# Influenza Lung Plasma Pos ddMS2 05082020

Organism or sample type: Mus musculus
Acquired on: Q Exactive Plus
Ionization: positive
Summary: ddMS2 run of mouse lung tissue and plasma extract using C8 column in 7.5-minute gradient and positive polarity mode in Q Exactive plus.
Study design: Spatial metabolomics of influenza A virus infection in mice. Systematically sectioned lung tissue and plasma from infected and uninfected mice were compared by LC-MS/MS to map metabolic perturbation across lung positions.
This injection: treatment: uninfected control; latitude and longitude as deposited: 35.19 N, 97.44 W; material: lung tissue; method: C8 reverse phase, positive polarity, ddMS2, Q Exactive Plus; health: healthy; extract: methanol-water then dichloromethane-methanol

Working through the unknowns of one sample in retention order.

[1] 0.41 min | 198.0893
{60.082, 6} "C3H10N+"
{72.082, 11} "C4H10N+"
{72.938, 2}
{79.055, 2}
{81.034, 2}
{85.029, 11} "C4H5O2+"
{86.097, 6} "C5H12N+"
{95.061, 20}
{97.029, 2}
{100.025, 7}
{100.113, 100} "C6H14N+ loss of C2H3KO2"
{109.029, 2}
{118.035, 4}
{127.040, 3}
{139.016, 6} "C5H8KO2+ loss of C3H9N"
{139.050, 2}
{145.050, 3}
{152.071, 3}
{154.134, 8}
{174.938, 3}
{179.982, 11}
{180.066, 2}
{180.102, 5}
{181.026, 3}
{192.950, 4}
{198.090, 21} "C8H17KNO2+ (precursor)"
Annotation: Ion formula probably C8H17KNO2+. This ion alone may not settle the call. Estimated probability 0.87.

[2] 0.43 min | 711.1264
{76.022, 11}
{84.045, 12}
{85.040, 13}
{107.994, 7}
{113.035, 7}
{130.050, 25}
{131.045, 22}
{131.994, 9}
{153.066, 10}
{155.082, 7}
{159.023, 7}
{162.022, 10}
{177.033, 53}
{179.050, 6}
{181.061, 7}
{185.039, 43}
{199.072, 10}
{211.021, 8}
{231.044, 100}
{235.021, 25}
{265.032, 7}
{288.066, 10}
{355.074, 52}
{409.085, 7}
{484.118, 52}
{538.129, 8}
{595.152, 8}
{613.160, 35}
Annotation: Low-mass fragments fit 130.050 C5H8NO3+, 113.035 C4H5N2O2+, 85.040 C3H5N2O+, 84.045 C4H6NO+. No formula scored well. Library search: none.

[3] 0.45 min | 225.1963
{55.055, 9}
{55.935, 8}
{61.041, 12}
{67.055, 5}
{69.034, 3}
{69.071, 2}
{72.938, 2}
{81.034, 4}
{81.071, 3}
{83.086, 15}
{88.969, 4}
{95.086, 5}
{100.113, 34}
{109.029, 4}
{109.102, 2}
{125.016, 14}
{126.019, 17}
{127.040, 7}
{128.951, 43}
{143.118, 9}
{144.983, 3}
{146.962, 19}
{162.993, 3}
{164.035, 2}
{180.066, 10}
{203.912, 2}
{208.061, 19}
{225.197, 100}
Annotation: The ion is C13H25N2O+.

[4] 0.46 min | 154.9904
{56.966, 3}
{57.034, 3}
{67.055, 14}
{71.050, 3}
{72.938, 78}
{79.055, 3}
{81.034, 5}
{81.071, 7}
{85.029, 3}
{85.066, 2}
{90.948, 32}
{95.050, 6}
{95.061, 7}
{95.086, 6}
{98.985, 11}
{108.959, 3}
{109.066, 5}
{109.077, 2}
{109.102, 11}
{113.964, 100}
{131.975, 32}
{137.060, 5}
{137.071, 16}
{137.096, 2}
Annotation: Probably not a sample metabolite as such: iron adduct ion, FeC4H7N2O+. Estimated probability 0.94.

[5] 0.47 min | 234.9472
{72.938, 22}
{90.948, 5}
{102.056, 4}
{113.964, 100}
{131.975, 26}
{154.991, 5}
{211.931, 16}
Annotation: Likely inorganic or metal-containing ion. Estimated probability 0.80.

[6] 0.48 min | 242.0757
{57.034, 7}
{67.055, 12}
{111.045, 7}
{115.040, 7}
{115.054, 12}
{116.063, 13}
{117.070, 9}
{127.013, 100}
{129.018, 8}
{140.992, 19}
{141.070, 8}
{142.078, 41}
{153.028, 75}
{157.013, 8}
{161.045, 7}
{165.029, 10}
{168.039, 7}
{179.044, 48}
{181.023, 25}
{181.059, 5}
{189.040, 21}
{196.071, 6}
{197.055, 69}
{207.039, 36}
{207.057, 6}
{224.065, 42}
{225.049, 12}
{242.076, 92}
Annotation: Losses from the precursor: H2O + NH3 to 207.039, CH3NO to 197.055. Low-mass fragments fit 141.070 C11H9+, 115.054 C9H7+, 115.040 C5H7O3+, 57.034 C3H5O+. No formula scored well. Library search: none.

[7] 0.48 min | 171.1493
{55.019, 6} "C3H3O+"
{55.055, 27} "C4H7+"
{67.055, 8} "C5H7+"
{68.998, 5}
{69.071, 13} "C5H9+"
{71.050, 6} "C4H7O+"
{72.045, 80} "C3H6NO+ loss of C6H13N"
{72.082, 16} "C4H10N+ loss of C5H9NO"
{73.029, 5}
{79.055, 10} "C6H7+ loss of C3H12N2O"
{81.071, 6} "C6H9+ loss of C3H10N2O"
{83.086, 29} "C6H11+ loss of C3H8N2O"
{84.045, 6} "C4H6NO+ loss of C5H13N"
{89.072, 69} "C3H9N2O+ loss of C6H10"
{93.071, 11} "C7H9+ loss of C2H10N2O"
{95.086, 8} "C7H11+ loss of C2H8N2O"
{97.066, 6} "C6H9O+ loss of C3H10N2"
{98.985, 54}
{107.086, 10} "C8H11+ loss of CH8N2O"
{111.081, 6} "C7H11O+ loss of C2H8N2"
{125.097, 5} "C8H13O+ loss of CH6N2"
{126.055, 5}
{126.956, 10}
{135.081, 5}
{135.117, 5}
{139.003, 8}
{153.091, 5}
{171.150, 100} "C9H19N2O+ (precursor)"
Annotation: C9H19N2O+; most likely C9H18N2O as [M+H]+. No structure assigned. Estimated probability 0.87.
Candidates for C9H18N2O [M+H]+, with the chance of each: 0.16 3-Cyclohexyl-1,1-dimethylurea, CN(C)C(=O)NC1CCCCC1; 0.03 3-butyl-2,3,6,7-tetrahydro-1,4-oxazepin-5-amine, CCCCC1COCCC(N)=N1; 0.81 other

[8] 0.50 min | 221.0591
{56.966, 2}
{67.055, 3} "C5H7+"
{90.038, 7}
{90.056, 6}
{91.059, 3}
{95.086, 2}
{100.025, 5}
{104.053, 2}
{107.061, 6} "C6H7N2+"
{108.069, 22} "C6H8N2+•"
{130.066, 5} "C9H8N+ loss of CH2ClN3"
{132.045, 3}
{157.076, 4} "C10H9N2+ loss of HClN2"
{158.060, 9} "C8H6N4+•"
{159.080, 2}
{169.064, 2}
{174.939, 3}
{175.087, 12}
{179.981, 4}
{185.083, 26} "C10H9N4+ loss of HCl"
{186.091, 52} "C10H10N4+•"
{192.950, 3}
{197.953, 5}
{197.991, 4}
{203.083, 3}
{203.112, 4}
{215.964, 3}
{221.059, 100} "C10H10ClN4+ (precursor)"
Annotation: Ion formula probably C10H10ClN4+. Estimated probability 0.69.

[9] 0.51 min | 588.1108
{69.962, 2}
{97.029, 12} "C5H5O2+"
{136.062, 100}
{232.084, 4}
{348.072, 6}
{428.038, 14}
{524.057, 3}
Annotation: [M+H]+ of C17H27N5O14P2; probably CCOC1OC(COP(=O)(O)OP(=O)(O)OCC2OC(n3cnc4c(N)ncnc43)C(O)C2O)C(O)C1O or a near isomer. Likely class: Purine nucleotides. Estimated probability 0.70.
Candidates for C17H27N5O14P2 [M+H]+, with the chance of each: 0.70 CCOC1OC(COP(=O)(O)OP(=O)(O)OCC2OC(n3cnc4c(N)ncnc43)C(O)C2O)C(O)C1O; 0.30 other

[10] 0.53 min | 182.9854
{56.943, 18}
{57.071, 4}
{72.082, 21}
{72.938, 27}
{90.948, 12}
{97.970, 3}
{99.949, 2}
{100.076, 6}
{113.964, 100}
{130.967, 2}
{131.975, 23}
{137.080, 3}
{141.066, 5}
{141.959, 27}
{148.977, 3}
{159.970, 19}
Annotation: Likely inorganic or metal-containing ion. Estimated probability 0.80.

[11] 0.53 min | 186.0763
{55.935, 12}
{60.045, 18} "C2H6NO+"
{70.066, 14} "C4H8N+"
{81.034, 10} "C5H5O+"
{84.045, 56} "C4H6NO+"
{85.029, 15} "C4H5O2+"
{86.097, 11} "C5H12N+ loss of C3O4"
{88.969, 13}
{96.045, 37} "C5H6NO+ loss of C3H6O3"
{97.029, 15} "C5H5O2+ loss of C3H7NO2"
{97.065, 14} "C6H9O+ loss of C2H3NO3"
{98.061, 45} "C5H8NO+ loss of C3H4O3"
{108.069, 14}
{109.029, 16} "C6H5O2+ loss of C2H7NO2"
{112.076, 16} "C6H10NO+ loss of C2H2O3"
{113.964, 15}
{114.056, 19} "C5H8NO2+ loss of C3H4O2"
{122.969, 57}
{126.055, 90} "C6H8NO2+ loss of C2H4O2"
{128.951, 80}
{131.975, 21}
{138.055, 100} "C7H8NO2+ loss of CH4O2"
{140.071, 38} "C7H10NO2+ loss of CH2O2"
{140.107, 10}
{144.066, 60} "C6H10NO3+ loss of C2H2O"
{146.962, 32}
{168.066, 24} "C8H10NO3+ loss of H2O"
{186.077, 60} "C8H12NO4+ (precursor)"
Annotation: C8H12NO4+; most likely C8H15NO6 as [M+H-2H2O]+. No structure assigned. Estimated probability 0.87.
Candidates, with the chance of each: 0.23 N-acetylglucosamine, CC(=O)NC1C(O)OC(CO)C(O)C1O as [M+H-2H2O]+; 0.18 N-Acetyl-D-Mannosamine, CC(=O)NC(C=O)C(O)C(O)C(O)CO as [M+H-2H2O]+; 0.06 CC(=O)NC1C2OCC(O2)C(O)C1O as [M+H-H2O]+; 0.03 2-Acetamidoglucal, CC(=O)NC1=COC(CO)C(O)C1O as [M+H-H2O]+; 0.50 other

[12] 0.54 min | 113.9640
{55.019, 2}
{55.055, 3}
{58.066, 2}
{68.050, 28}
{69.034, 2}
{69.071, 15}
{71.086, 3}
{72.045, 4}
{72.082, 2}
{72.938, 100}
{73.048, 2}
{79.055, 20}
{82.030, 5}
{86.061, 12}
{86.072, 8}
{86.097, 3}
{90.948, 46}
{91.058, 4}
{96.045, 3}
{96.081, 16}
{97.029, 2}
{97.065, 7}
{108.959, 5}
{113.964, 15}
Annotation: Probably not a sample metabolite as such: iron adduct ion, FeC2H4NO+. Estimated probability 0.97.

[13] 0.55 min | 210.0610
{56.966, 4}
{58.066, 4}
{68.998, 12} "C3HO2+"
{70.943, 5}
{79.055, 4}
{87.045, 4} "C4H7O2+"
{94.066, 4}
{97.008, 7}
{98.061, 3}
{111.008, 12} "C5H3O3+ loss of CH9NO4"
{111.969, 19}
{112.967, 4}
{128.016, 4}
{129.019, 100} "C5H5O4+ loss of CH7NO3"
{129.979, 10}
{129.999, 6}
{130.008, 5}
{130.983, 5}
{139.003, 28}
{147.029, 51} "C5H7O5+ loss of CH5NO2"
{148.019, 5}
{151.040, 8}
{157.014, 44} "C6H5O5+ loss of 2 H2O + NH3"
{172.942, 5}
{175.025, 18} "C6H7O6+ loss of H2O + NH3"
{190.954, 10}
{192.102, 12}
{210.059, 5}
Annotation: Likely Citric acid, O=C(O)CC(O)(CC(=O)O)C(=O)O (C6H8O7, [M+NH4]+). Likely class: Carboxylic acids and derivatives. Estimated probability 0.88.
Candidates for C6H8O7 [M+NH4]+, with the chance of each: 0.88 Citric acid, O=C(O)CC(O)(CC(=O)O)C(=O)O; 0.12 other

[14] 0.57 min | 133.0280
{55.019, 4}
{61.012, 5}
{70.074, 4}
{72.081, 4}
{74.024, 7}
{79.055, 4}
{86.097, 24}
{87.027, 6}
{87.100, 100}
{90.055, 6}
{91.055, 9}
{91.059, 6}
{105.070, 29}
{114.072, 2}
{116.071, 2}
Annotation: No formula scored well. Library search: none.

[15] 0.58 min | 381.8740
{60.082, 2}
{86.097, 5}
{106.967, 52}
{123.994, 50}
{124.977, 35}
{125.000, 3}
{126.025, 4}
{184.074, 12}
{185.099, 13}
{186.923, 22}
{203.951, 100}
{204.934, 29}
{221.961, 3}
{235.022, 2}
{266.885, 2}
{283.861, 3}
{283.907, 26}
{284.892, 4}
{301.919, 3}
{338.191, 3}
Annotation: Likely inorganic or metal-containing ion. Estimated probability 0.80.

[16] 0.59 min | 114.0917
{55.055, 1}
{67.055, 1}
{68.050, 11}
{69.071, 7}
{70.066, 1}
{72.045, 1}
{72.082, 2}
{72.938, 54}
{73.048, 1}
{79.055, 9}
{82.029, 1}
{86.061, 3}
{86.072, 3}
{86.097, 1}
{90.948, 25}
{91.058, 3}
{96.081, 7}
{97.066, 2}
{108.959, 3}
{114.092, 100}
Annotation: C6H12NO+; most likely C6H11NO as [M+H]+. No structure assigned.

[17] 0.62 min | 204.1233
{60.045, 7} "C2H6NO+"
{60.082, 13} "C3H10N+"
{84.045, 3}
{85.029, 100} "C4H5O2+"
{96.045, 2}
{106.967, 2}
{124.978, 2}
{126.055, 5} "C6H8NO2+ loss of C3H10O2"
{138.055, 12} "C7H8NO2+ loss of C2H10O2"
{144.066, 4} "C6H10NO3+ loss of C3H8O"
{144.102, 3}
{145.050, 10} "C6H9O4+ loss of C3H9N"
{204.124, 36} "C9H18NO4+ (precursor)"
Annotation: [M]+ of C9H18NO4; a weak lead is Acetylcarnitine, CC(=O)OC(CC(=O)O)C[N+](C)(C)C or something close to it. Likely class: Fatty Acyls. Estimated probability 0.58.
Candidates for C9H18NO4 [M+H]+, with the chance of each: 0.30 Acetylcarnitine, CC(=O)OC(CC(=O)O)C[N+](C)(C)C; 0.70 other

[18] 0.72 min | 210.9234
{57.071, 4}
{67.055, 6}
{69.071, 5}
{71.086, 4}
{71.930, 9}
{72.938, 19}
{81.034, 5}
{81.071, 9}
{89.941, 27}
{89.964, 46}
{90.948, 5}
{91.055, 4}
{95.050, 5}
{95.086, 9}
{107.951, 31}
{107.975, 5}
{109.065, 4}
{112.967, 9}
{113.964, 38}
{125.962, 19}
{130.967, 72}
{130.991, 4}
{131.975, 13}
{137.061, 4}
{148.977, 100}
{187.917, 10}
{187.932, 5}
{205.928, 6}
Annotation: Likely inorganic or metal-containing ion. Estimated probability 0.80.

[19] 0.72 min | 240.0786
{67.055, 9} "C5H7+"
{111.045, 6} "C6H7O2+"
{115.055, 11} "C9H7+"
{116.063, 10}
{117.070, 9} "C9H9+"
{125.016, 100} "C7H6Cl+ chlorobenzyl"
{127.013, 29}
{138.011, 5} "C7H5ClN+"
{138.995, 23} "C7H4ClO+"
{141.070, 11} "C11H9+ loss of CH6ClNO2"
{142.078, 46} "C11H10+•"
{151.031, 65} "C9H8Cl+ loss of C3H7NO2"
{163.031, 14} "C10H8Cl+ loss of C2H7NO2"
{165.028, 5}
{166.042, 5} "C9H9ClN+ loss of C3H6O2"
{170.073, 6}
{177.047, 57} "C11H10Cl+ loss of CH5NO2"
{179.026, 24} "C10H8ClO+ loss of C2H7NO"
{179.062, 6} "C11H12Cl+ loss of CH3NO2"
{181.060, 7}
{194.073, 5} "C11H13ClN+ loss of CH2O2"
{195.058, 67} "C11H12ClO+ loss of CH3NO"
{205.042, 47} "C12H10ClO+ loss of H2O + NH3"
{209.055, 7}
{222.068, 39} "C12H13ClNO+ loss of H2O"
{222.087, 6}
{223.053, 21} "C12H12ClO2+ loss of NH3"
{240.079, 94} "C12H15ClNO2+ (precursor)"
Annotation: Likely Hydroxynorketamine, NC1(c2ccccc2Cl)CCCC(O)C1=O (C12H14ClNO2, [M+H]+). Likely class: Benzene and substituted derivatives. Estimated probability 0.72.
Candidates for C12H14ClNO2 [M+H]+, with the chance of each: 0.72 Hydroxynorketamine, NC1(c2ccccc2Cl)CCCC(O)C1=O; 0.05 2-amino-2-(2-chlorophenyl)-5-hydroxycyclohexan-1-one, NC1(c2ccccc2Cl)CCC(O)CC1=O; 0.23 other
